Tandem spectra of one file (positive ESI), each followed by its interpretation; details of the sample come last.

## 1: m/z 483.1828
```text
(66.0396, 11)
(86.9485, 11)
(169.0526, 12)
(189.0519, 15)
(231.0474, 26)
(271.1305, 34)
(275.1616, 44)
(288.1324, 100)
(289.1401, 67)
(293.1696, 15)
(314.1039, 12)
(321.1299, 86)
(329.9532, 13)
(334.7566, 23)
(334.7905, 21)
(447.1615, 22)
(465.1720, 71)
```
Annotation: Tentative formulas, best first: C22H26F3N4O5+ (score 0.16, explains 79%). Mass differences fit H2O to 465.1720, 2 H2O to 447.1615, C6H10O5 to 321.1299. Elutes at 4.2 min.

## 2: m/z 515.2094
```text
(119.8499, 3)
(163.0383, 3) C9H7O3+
(207.0823, 3)
(263.7549, 4)
(334.7495, 9)
(334.7849, 6)
(363.0885, 53) C12H20NaO11+ loss of C10H16O
(365.1046, 13) C12H22NaO11+ loss of C10H14O
(406.3495, 3)
(451.3329, 4)
(463.3730, 4)
(515.2092, 100) C22H36NaO12+ precursor
```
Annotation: Tentative composition C22H36NaO12+. Estimated probability 0.82. Elutes at 4.2 min.

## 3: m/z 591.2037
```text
(182.0191, 4)
(338.1116, 18) C18H19NaO5+•
(350.1114, 42) C19H19NaO5+•
(368.1223, 100) C19H21NaO6+•
(369.1297, 24) C19H22NaO6+
(527.1516, 81)
(559.1778, 12) C26H32NaO12+ loss of CH4O
(591.2051, 65) C27H36NaO13+ precursor
```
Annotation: C27H36NaO13+; most likely C27H36O13 as [M+Na]+. No structure assigned. A better scan would help confirm this. Estimated probability 0.87. Elutes at 4.2 min.
Candidates for C27H36O13 [M+Na]+, with the chance of each: Guaiacylglycerol beta-sinapyl ether 7-O-glucoside, COc1cc(C(OC2OC(CO)C(O)C(O)C2O)C(CO)Oc2c(OC)cc(C=CCO)cc2OC)ccc1O, p=37%; COc1cc(C=CCO)ccc1OC(CO)C(OC1OC(CO)C(O)C(O)C1O)c1cc(OC)c(O)c(OC)c1, p=11%; Citrusin B, COc1cc(C(O)C(CO)Oc2c(OC)cc(C=CCO)cc2OC)ccc1OC1OC(CO)C(O)C(O)C1O, p=5%; not listed, p=47%

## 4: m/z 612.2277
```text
(85.0288, 12) C4H5O2+
(97.0286, 6) C5H5O2+
(105.0183, 9) C3H5O4+
(109.0284, 6) C6H5O2+
(127.0387, 12) C6H7O3+
(137.0595, 21) C8H9O2+
(145.0493, 12) C6H9O4+
(151.0751, 16) C9H11O2+
(163.0757, 5) C10H11O2+
(175.0752, 9) C11H11O2+
(271.0971, 9) C16H15O4+
(273.1110, 9) C16H17O4+
(297.1117, 9) C18H17O4+
(299.1266, 25) C18H19O4+
(317.1004, 5) C17H17O6+
(317.1378, 100) C18H21O5+
(323.1268, 6) C20H19O4+
(329.1375, 13) C19H21O5+
(341.1385, 11) C20H21O5+
(359.1503, 5)
(383.1485, 8) C22H23O6+
(407.1489, 9)
```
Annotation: Tentative composition C28H38NO14+. Estimated probability 0.51. Elutes at 4.3 min.

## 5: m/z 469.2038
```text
(141.0157, 1) C4H6NaO4+
(160.1202, 1)
(163.0382, 2) C9H7O3+
(203.0523, 19) C6H12NaO6+
(243.0758, 6)
(271.0707, 2)
(275.1601, 2) C15H24NaO3+ loss of C6H10O7
(289.0811, 4)
(289.1391, 1)
(293.1710, 1) C15H26NaO4+ loss of C6H8O6
(332.6699, 1)
(339.1402, 2) C15H24NaO7+ loss of C6H10O3
(369.1504, 1) C16H26NaO8+ loss of C5H8O2
(369.3377, 1)
(405.1521, 6)
(411.1635, 3)
(413.1414, 3) C17H26NaO10+ loss of C4H8
(432.2992, 1)
(433.1842, 1)
(451.1133, 9)
(451.1932, 11) C21H32NaO9+ loss of H2O
(469.2038, 100) C21H34NaO10+ precursor
```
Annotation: C21H34NaO10+; most likely C21H34O10 as [M+Na]+. No structure assigned. Estimated probability 0.86. Elutes at 4.4 min.

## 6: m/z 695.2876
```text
(334.7435, 5)
(334.7776, 6)
(347.0944, 78) C12H20NaO10+
(371.1828, 17) C20H28NaO5+
(695.2874, 100) C32H48NaO15+ precursor
```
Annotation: Tentative composition C32H48NaO15+. Estimated probability 0.84. Elutes at 4.4 min.

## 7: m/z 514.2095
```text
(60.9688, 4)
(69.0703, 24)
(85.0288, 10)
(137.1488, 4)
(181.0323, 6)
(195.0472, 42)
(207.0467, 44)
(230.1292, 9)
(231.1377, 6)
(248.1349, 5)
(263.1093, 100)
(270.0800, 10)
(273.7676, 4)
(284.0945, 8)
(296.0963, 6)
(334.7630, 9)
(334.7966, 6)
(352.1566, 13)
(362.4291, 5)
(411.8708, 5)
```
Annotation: Tentative formulas, best first: C24H36NO9S+ (score 0.36, explains 74%). Mass differences fit C6H10O5 to 352.1566. Small ions: 85.0288 C4H5O2+, 69.0703 C5H9+. Elutes at 4.4 min.

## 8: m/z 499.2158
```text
(79.0102, 6)
(81.0337, 6) C5H5O+
(85.0289, 10) C4H5O2+
(105.0182, 7) C3H5O4+
(109.0292, 6) C6H5O2+
(124.9445, 6)
(127.0390, 25) C6H7O3+
(127.9253, 6)
(163.0378, 9) C9H7O3+
(173.1326, 20) C13H17+
(175.1123, 10) C12H15O+
(187.1471, 7) C14H19+
(197.1335, 8)
(215.1426, 15) C15H19O+
(233.1532, 55) C15H21O2+
(251.1637, 100) C15H23O3+
(273.1456, 8)
(323.1092, 12) C14H17N3O6+•
(334.7403, 7)
(334.7744, 15)
(334.8098, 11)
(334.8553, 6)
(373.1449, 45)
(447.5177, 6)
(449.1783, 10)
(453.4273, 7)
(499.2133, 45) C25H31N4O7+ precursor
```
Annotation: C25H31N4O7+; most likely C25H30N4O7 as [M+H]+. No structure assigned. A better scan would help confirm this. Estimated probability 0.75. Elutes at 4.5 min.

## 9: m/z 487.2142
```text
(95.0858, 7) C7H11+
(119.0855, 13) C9H11+
(121.1019, 8) C9H13+
(145.1015, 7) C11H13+
(159.1163, 9) C12H15+
(173.1323, 12) C13H17+
(175.1477, 15) C13H19+
(177.1636, 6) C13H21+
(185.1322, 7) C14H17+
(187.1474, 28) C14H19+
(189.1636, 19) C14H21+
(191.1426, 17) C13H19O+
(193.1218, 6) C12H17O2+
(201.1638, 28) C15H21+
(203.1431, 7) C14H19O+
(203.1796, 10) C15H23+
(205.1590, 26) C14H21O+
(213.1642, 8) C16H21+
(217.1582, 12) C15H21O+
(219.1744, 15) C15H23O+
(221.1534, 18) C14H21O2+
(231.1734, 9) C16H23O+
(247.2068, 7)
(265.1803, 9) C16H25O3+
(333.0787, 7) C11H18NaO10+ loss of C10H18O
(335.0946, 72) C11H20NaO10+ loss of C10H16O
(393.3147, 16)
(401.2074, 8)
(405.3141, 10)
(411.3249, 15)
(423.3247, 31)
(441.3337, 24)
(451.3206, 14)
(457.3336, 8)
(469.3308, 10)
(487.2112, 100) C21H36NaO11+ precursor
```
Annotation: Tentative composition C21H36NaO11+. Another ion of the same compound would help confirm this. Estimated probability 0.78. Elutes at 4.5 min.

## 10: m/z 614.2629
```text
(63.9972, 5)
(82.9412, 5)
(305.7256, 6)
(317.1408, 7)
(331.1898, 100) C20H27O4+
(334.7257, 7)
(334.7618, 11)
(334.7955, 9)
(402.1015, 6)
(452.2108, 76) C19H34NO11+ loss of C6H10O5
(504.4009, 7)
```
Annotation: Tentative composition C25H44NO16+. A better scan would help confirm this. Estimated probability 0.53. Elutes at 4.5 min.

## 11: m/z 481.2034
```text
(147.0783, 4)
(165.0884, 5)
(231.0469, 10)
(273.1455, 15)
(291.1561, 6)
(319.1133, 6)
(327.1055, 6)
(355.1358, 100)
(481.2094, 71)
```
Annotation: Tentative formulas, best first: C22H34NaO10+ (score 0.18, explains 86%). Elutes at 4.5 min.

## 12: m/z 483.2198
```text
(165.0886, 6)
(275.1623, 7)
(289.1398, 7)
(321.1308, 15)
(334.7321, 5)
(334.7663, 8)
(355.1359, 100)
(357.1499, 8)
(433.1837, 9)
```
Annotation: Tentative formulas, best first: C22H36NaO10+ (score 0.55, explains 75%). If right, neutral C22H36O10, [M+Na]+. Assuming C22H36NaO10+: peaks explained: 357.1499 C15H26NaO8+, 355.1359 C15H24NaO8+, 321.1308 C15H22NaO6+, 289.1398 C15H22NaO4+, 165.0886 C8H14NaO2+. Elutes at 4.6 min.

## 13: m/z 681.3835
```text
(134.9030, 7)
(167.9158, 6)
(173.1322, 8) C13H17+
(177.0545, 10) C10H9O3+
(187.1483, 9) C14H19+
(189.1637, 6) C14H21+
(203.1424, 13) C14H19O+
(205.1593, 6) C14H21O+
(233.1529, 16) C15H21O2+
(249.1472, 8) C15H21O3+
(267.1577, 8) C15H23O4+
(325.1396, 14)
(326.1414, 13)
(363.1466, 7)
(419.2950, 10)
(437.3020, 10)
(455.3209, 11) C22H47O9+
(465.2979, 30)
(473.3266, 13) C29H45O5+
(483.3116, 34) C30H43O5+ loss of C6H14O7
(500.7670, 7)
(501.3186, 29) C30H45O6+ loss of C6H12O6
(519.3311, 100) C30H47O7+ loss of C6H10O5
(595.1798, 7)
```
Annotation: Tentatively CC1(C)CCC2(C(=O)OC3OC(CO)C(O)C(O)C3O)CCC3(C)C(=CC(=O)C4C5(C)CC(O)C(O)C(C)(CO)C5CCC43C)C2C1O or a related isomer (C36H56O12, [M+H]+). Estimated probability 0.51. Elutes at 4.6 min.
Candidates for C36H56O12 [M+H]+, with the chance of each: CC1(C)CCC2(C(=O)OC3OC(CO)C(O)C(O)C3O)CCC3(C)C(=CC(=O)C4C5(C)CC(O)C(O)C(C)(CO)C5CCC43C)C2C1O, p=28%; Suavissimoside R1, CC1CCC2(C(=O)OC3OC(CO)C(O)C(O)C3O)CCC3(C)C(=CCC4C5(C)CC(O)C(O)C(C)(C(=O)O)C5CCC43C)C2C1(C)O, p=4%; not listed, p=68%

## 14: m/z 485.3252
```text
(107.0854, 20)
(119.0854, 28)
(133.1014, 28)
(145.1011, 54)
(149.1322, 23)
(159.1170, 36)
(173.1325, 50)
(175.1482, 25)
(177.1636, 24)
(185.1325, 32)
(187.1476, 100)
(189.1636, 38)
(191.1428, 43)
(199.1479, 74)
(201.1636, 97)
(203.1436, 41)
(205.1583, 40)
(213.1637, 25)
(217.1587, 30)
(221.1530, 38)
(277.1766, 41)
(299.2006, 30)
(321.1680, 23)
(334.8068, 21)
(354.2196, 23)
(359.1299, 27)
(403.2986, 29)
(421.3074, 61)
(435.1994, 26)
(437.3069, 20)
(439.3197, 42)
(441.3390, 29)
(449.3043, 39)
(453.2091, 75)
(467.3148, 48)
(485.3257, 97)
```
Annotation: Mass differences fit H2O to 467.3148, 2 H2O to 449.3043, CH2O2 to 439.3197, CH2O2 + H2O to 421.3074. Small ions: 173.1325 C13H17+, 159.1170 C12H15+, 149.1322 C11H17+, 145.1011 C11H13+, 133.1014 C10H13+, 119.0854 C9H11+, 107.0854 C8H11+. Elutes at 4.7 min.

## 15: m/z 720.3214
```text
(108.9051, 5)
(137.0596, 100) C8H9O2+
(151.0752, 39) C9H11O2+
(163.0756, 31) C10H11O2+
(203.1061, 7) C13H15O2+
(285.1105, 27) C17H17O4+
(287.1270, 78) C17H19O4+
(313.1425, 15) C19H21O4+
(325.1407, 10)
(351.1586, 15) C22H23O4+
(369.1686, 16) C22H25O5+
(443.1870, 9)
(475.2112, 39)
(493.2220, 45) C29H33O7+
```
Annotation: C36H50NO14+; most likely C36H46O14 as [M+NH4]+. No structure assigned. A better scan would help confirm this. Estimated probability 0.72. Elutes at 4.7 min.

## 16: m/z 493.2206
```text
(137.0596, 100) C8H9O2+
(149.0594, 7) C9H9O2+
(151.0750, 48) C9H11O2+
(163.0749, 31) C10H11O2+
(175.0755, 5) C11H11O2+
(189.0902, 9) C12H13O2+
(201.0915, 4) C13H13O2+
(227.1064, 11) C15H15O2+
(255.1006, 18) C16H15O3+
(285.1118, 17) C17H17O4+
(287.1277, 27) C17H19O4+
(313.1435, 8) C19H21O4+ loss of C10H12O3
(331.0804, 21) C17H15O7+ loss of C12H18
(331.1914, 4) C20H27O4+ loss of C9H6O3
(334.7795, 7)
(351.1582, 11) C22H23O4+ loss of C7H10O3
(415.1886, 7) C27H27O4+ loss of C2H6O3
(443.1859, 4) C28H27O5+ loss of CH6O2
```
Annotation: Tentative composition C29H33O7+. Estimated probability 0.81. Elutes at 4.7 min.

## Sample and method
Source: Thymus praecox
MS platform: Orbitrap Fusion
Material: stem
Setting: botanical garden, adult live plants
Title: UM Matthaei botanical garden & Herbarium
Tags: Plant peptides
